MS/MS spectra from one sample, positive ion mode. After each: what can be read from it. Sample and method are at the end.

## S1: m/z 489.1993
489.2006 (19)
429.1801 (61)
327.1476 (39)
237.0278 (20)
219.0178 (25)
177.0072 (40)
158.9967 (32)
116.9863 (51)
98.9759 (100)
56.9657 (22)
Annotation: Neutral losses: C6H10O5 to 327.1476. CE 27.5.

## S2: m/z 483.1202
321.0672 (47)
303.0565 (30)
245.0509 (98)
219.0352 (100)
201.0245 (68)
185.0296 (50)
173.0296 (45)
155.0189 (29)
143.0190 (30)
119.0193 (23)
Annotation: Neutral losses: C6H10O5 to 321.0672, C6H12O6 to 303.0565. Tentative formulas, best first: C22H24N2NaO7S+ (score 0.16, explains 96%). CE 27.5.

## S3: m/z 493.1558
325.0925 (61) (C15H17O8+)
313.0701 (70)
301.0704 (71)
289.0709 (100)
277.0711 (65)
259.0602 (98) (C14H11O5+)
247.0605 (99) (C13H11O5+)
235.0605 (54) (C12H11O5+)
217.0495 (54) (C12H9O4+)
205.0500 (54) (C11H9O4+)
Annotation: C20H29O14+; most likely C20H28O14 as [M+H]+. No structure assigned. Likely class: Organooxygen compounds. Estimated probability 0.99. CE 27.5.
Possible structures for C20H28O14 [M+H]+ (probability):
  CC(=O)c1c(O)c(C2OC(CO)C(O)C(O)C2O)c(O)c(C2OC(CO)C(O)C(O)C2O)c1O 49%
  none of these 51%

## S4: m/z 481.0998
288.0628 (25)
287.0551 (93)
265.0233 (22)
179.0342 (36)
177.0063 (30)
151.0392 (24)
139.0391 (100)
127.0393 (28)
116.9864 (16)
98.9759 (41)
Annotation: Fragments with one fitting formula: 139.0391 C7H7O3+, 127.0393 C6H7O3+. CE 27.5.

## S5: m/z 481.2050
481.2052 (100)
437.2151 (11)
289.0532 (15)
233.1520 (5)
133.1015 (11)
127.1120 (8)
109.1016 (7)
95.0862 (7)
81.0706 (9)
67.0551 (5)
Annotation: Neutral losses: CO2 to 437.2151. Fragments with one fitting formula: 133.1015 C10H13+, 127.1120 C8H15O+, 109.1016 C8H13+. Tentative formulas, best first: C22H34NaO10+ (score 0.20, explains 71%). CE 27.5.

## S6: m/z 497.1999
497.2003 (100) (C22H34NaO11+ (precursor))
453.2092 (18) (C21H34NaO9+)
411.2006 (7) (C19H32NaO8+)
289.0543 (3) (C9H14NaO9+)
98.9759 (3)
95.0860 (4) (C7H11+)
95.0498 (4) (C6H7O+)
93.0706 (3) (C7H9+)
81.0705 (4) (C6H9+)
67.0550 (2) (C5H7+)
Annotation: Best ion formula, uncertain: C22H34NaO11+. Estimated probability 0.57. CE 27.5.

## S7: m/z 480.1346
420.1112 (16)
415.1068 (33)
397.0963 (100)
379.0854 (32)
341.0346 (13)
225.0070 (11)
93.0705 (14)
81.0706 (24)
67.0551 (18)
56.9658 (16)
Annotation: Best ion formula, uncertain: C24H28Cl2NO5+. CE 27.5.

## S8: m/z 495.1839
495.1837 (100) (C22H32NaO11+ (precursor))
451.1942 (40) (C21H32NaO9+)
409.1838 (12) (C19H30NaO8+)
333.0875 (5)
308.1327 (4)
275.1260 (4) (C14H20NaO4+)
247.1308 (7) (C13H20NaO3+)
192.0850 (6)
191.0815 (8)
147.0441 (4) (C9H7O2+)
Annotation: Best ion formula, uncertain: C22H32NaO11+. Estimated probability 0.51. CE 27.5.

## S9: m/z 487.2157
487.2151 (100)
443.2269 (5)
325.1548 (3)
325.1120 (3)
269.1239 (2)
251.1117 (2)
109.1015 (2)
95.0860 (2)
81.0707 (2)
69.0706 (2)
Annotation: Neutral losses: CO2 to 443.2269. Fragments with one fitting formula: 109.1015 C8H13+, 95.0860 C7H11+. CE 27.5.

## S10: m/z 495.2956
495.2960 (77) (C27H43O8+ (precursor))
211.1330 (100) (C12H19O3+)
193.1226 (89) (C12H17O2+)
95.0498 (39) (C6H7O+)
91.0549 (49) (C7H7+)
85.0291 (46) (C4H5O2+)
81.0706 (46) (C6H9+)
81.0343 (87) (C5H5O+)
79.0550 (39) (C6H7+)
67.0551 (40) (C5H7+)
Annotation: Best ion formula, uncertain: C27H43O8+. Estimated probability 0.83. CE 27.5.

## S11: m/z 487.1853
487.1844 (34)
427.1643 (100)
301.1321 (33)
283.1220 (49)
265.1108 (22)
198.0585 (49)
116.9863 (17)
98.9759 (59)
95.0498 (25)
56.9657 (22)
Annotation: Neutral losses: C2H4O2 to 427.1643. Fragments with one fitting formula: 95.0498 C6H7O+. CE 27.5.

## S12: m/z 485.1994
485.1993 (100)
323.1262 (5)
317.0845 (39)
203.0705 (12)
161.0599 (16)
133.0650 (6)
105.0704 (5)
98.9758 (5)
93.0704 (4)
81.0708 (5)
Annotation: Fragments with one fitting formula: 105.0704 C8H9+, 93.0704 C7H9+. Tentative formulas, best first: C29H30N2O3P+ (score 0.35, explains 75%); C21H34NaO11+ (score 0.30, explains 76%); C27H33O6S+ (score 0.26, explains 71%). CE 27.5.

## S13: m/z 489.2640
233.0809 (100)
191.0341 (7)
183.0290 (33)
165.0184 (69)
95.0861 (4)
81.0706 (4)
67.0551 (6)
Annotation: Tentative formulas, best first: C31H37O5+ (score 0.75, explains 78%). If C31H37O5+: fragments: 233.0809 C13H13O4+, 191.0341 C10H7O4+, 183.0290 C8H7O5+, 165.0184 C8H5O4+, 67.0551 C5H7+. CE 27.5.

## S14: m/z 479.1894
479.1895 (68) (C22H32NaO10+ (precursor))
435.1993 (12) (C21H32NaO8+)
393.1883 (4)
317.0639 (25) (C14H14NaO7+)
302.0424 (8)
289.0531 (100) (C9H14NaO9+)
274.0463 (4)
245.0631 (15) (C8H14NaO7+)
143.0194 (4)
85.0655 (4)
Annotation: Best ion formula, uncertain: C22H32NaO10+. Estimated probability 0.86. CE 27.5.

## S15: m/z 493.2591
433.1728 (12)
425.1967 (10) (C25H29O6+)
369.1339 (65) (C21H21O6+)
235.0604 (78) (C12H11O5+)
209.0448 (12) (C10H9O5+)
199.0240 (100) (C8H7O6+)
181.0133 (85) (C8H5O5+)
133.0649 (17) (C9H9O+)
83.0135 (37) (C4H3O2+)
69.0707 (10) (C5H9+)
Annotation: C30H37O6+; most likely C30H36O6 as [M+H]+. No structure assigned. Estimated probability 0.89. CE 27.5.

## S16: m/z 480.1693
309.1121 (19) (C19H17O4+)
205.0863 (22) (C12H13O3+)
179.0704 (45) (C10H11O3+)
175.0758 (28) (C11H11O2+)
161.0600 (36) (C10H9O2+)
151.0755 (43) (C9H11O2+)
147.0442 (32) (C9H7O2+)
137.0599 (100) (C8H9O2+)
119.0495 (93) (C8H7O+)
91.0548 (64) (C7H7+)
Annotation: Best ion formula, uncertain: C23H30NO8S+. Estimated probability 0.79. CE 27.5.

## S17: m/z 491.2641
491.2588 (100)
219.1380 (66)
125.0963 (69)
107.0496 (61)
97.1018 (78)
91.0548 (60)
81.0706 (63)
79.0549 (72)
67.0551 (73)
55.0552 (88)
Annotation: Fragments with one fitting formula: 125.0963 C8H13O+, 107.0496 C7H7O+, 97.1018 C7H13+, 91.0548 C7H7+. CE 27.5.

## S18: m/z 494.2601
459.2233 (41) (C22H35O10+)
211.1694 (100) (C13H23O2+)
193.1588 (43) (C13H21O+)
155.1067 (16) (C9H15O2+)
135.1171 (14) (C10H15+)
127.0394 (21) (C6H7O3+)
109.1017 (28) (C8H13+)
99.0810 (90) (C6H11O+)
95.0862 (20) (C7H11+)
85.0291 (24) (C4H5O2+)
Annotation: C22H40NO11+; most likely C22H36O11 as [M+NH4]+. No structure assigned. Estimated probability 0.84. CE 27.5.

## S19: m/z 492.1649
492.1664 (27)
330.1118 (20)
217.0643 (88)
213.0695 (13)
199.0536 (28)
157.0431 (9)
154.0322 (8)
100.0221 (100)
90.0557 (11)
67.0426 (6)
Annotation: Neutral losses: C6H10O5 to 330.1118. Tentative formulas, best first: C19H30N3O10S+ (score 0.45, explains 80%). CE 27.5.

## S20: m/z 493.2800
493.2795 (100) (C27H41O8+ (precursor))
227.1279 (100) (C12H19O4+)
193.1225 (55) (C12H17O2+)
163.1119 (64) (C11H15O+)
93.0705 (66) (C7H9+)
91.0548 (55) (C7H7+)
81.0706 (63) (C6H9+)
81.0342 (99) (C5H5O+)
79.0550 (76) (C6H7+)
67.0551 (81) (C5H7+)
Annotation: Best ion formula, uncertain: C27H41O8+. Estimated probability 0.81. CE 27.5.

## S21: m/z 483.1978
321.1445 (100) (C16H21N2O5+)
303.1342 (30) (C16H19N2O4+)
285.1236 (27) (C16H17N2O3+)
267.1131 (33)
239.1181 (12) (C15H15N2O+)
206.0839 (12) (C14H10N2+•)
166.0865 (38) (C9H12NO2+)
156.0658 (20) (C7H10NO3+)
138.0916 (26) (C8H12NO+)
85.0292 (11) (C4H5O2+)
Annotation: C22H31N2O10+; most likely C22H30N2O10 as [M+H]+. No structure assigned. Estimated probability 0.82. CE 27.5.

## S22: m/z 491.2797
367.1542 (50) (C22H23O5+)
311.0917 (46) (C18H15O5+)
233.0808 (34) (C13H13O4+)
195.0291 (100) (C9H7O5+)
177.0184 (37) (C9H5O4+)
135.0806 (28) (C9H11O+)
109.1016 (16) (C8H13+)
109.0290 (22) (C6H5O2+)
81.0706 (17) (C6H9+)
67.0552 (26) (C5H7+)
Annotation: Best ion formula, uncertain: C31H39O5+. Estimated probability 0.57. CE 27.5.

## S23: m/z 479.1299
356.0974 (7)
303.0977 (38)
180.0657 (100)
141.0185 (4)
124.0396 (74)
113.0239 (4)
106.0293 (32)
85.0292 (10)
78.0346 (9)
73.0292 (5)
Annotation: Neutral losses: C6H8O6 to 303.0977. Tentative formulas, best first: C21H23N2O11+ (score 0.67, explains 73%). The first would be C21H22N2O11 as [M+H]+. If C21H23N2O11+: fragment formulas: 356.0974 C15H18NO9+, 303.0977 C15H15N2O5+, 180.0657 C9H10NO3+, 124.0396 C6H6NO2+, 113.0239 C5H5O3+, 106.0293 C6H4NO+, 85.0292 C4H5O2+, 78.0346 C5H4N+, 73.0292 C3H5O2+. CE 27.5.

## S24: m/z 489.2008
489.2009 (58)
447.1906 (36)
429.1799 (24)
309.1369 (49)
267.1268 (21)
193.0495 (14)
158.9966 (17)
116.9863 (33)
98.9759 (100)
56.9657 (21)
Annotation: Neutral losses: C2H2O to 447.1906, C2H4O2 to 429.1799, C6H12O6 to 309.1369. CE 27.5.

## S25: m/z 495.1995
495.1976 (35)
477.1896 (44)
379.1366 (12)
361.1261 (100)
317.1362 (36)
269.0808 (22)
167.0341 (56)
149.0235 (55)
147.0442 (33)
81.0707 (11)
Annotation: Neutral losses: H2O to 477.1896. Tentative formulas, best first: C26H32NaO8+ (score 0.82, explains 74%). The first would be C26H32O8 as [M+Na]+. If C26H32NaO8+: assigned ions: 477.1896 C26H30NaO7+, 379.1366 C17H24NaO8+, 361.1261 C17H22NaO7+, 317.1362 C16H22NaO5+, 269.0808 C16H13O4+, 167.0341 C8H7O4+, 149.0235 C8H5O3+, 147.0442 C9H7O2+, 81.0707 C6H9+. CE 27.5.

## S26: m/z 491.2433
491.2432 (48) (C30H35O6+ (precursor))
473.2320 (53) (C30H33O5+)
303.1229 (83) (C17H19O5+)
285.1122 (66) (C17H17O4+)
215.1068 (100) (C14H15O2+)
189.1275 (60) (C13H17O+)
175.1119 (99) (C12H15O+)
165.0913 (79) (C10H13O2+)
159.0442 (65) (C10H7O2+)
69.0707 (50) (C5H9+)
Annotation: Best ion formula, uncertain: C30H35O6+. Estimated probability 0.83. CE 27.5.

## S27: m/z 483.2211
483.2236 (64) (C22H36NaO10+ (precursor))
465.2100 (100) (C22H34NaO9+)
439.2320 (7) (C21H36NaO8+)
421.2204 (12) (C21H34NaO7+)
317.0831 (3)
235.0966 (26) (C13H15O4+)
206.0571 (3)
107.0861 (4) (C8H11+)
105.0706 (4)
93.0704 (3)
Annotation: C22H36NaO10+; most likely C22H36O10 as [M+Na]+. No structure assigned. Estimated probability 0.88. CE 27.5.

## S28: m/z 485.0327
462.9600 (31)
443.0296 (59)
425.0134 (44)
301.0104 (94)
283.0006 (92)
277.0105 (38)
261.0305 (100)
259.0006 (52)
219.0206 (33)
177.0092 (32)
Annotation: Not annotated. CE 27.5.

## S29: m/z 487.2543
221.1900 (100) (C15H25O+)
135.1169 (62) (C10H15+)
127.0393 (43) (C6H7O3+)
107.0859 (56) (C8H11+)
95.0862 (45) (C7H11+)
93.0705 (44) (C7H9+)
85.0291 (64) (C4H5O2+)
81.0706 (66) (C6H9+)
69.0707 (72) (C5H9+)
69.0343 (48) (C4H5O+)
Annotation: Best ion formula, uncertain: C24H39O10+. Estimated probability 0.81. CE 27.5.

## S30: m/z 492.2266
209.1538 (100) (C13H21O2+)
191.1433 (74) (C13H19O+)
173.1329 (21) (C13H17+)
149.0966 (9) (C10H13O+)
135.0807 (9) (C9H11O+)
125.0964 (20) (C8H13O+)
122.0274 (25) (C3H8NO2S+)
121.1015 (14) (C9H13+)
107.0860 (12) (C8H11+)
69.0344 (38) (C4H5O+)
Annotation: C22H38NO9S+; most likely C22H37NO9S as [M+H]+. No structure assigned. Estimated probability 0.76. CE 27.5.

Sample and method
Study organism: Rhynchosia volubilis
Acquired on: Q Exactive
Project: Reference metabolome of Rhynchosia volubilis, several tissues, redundant spectra removed
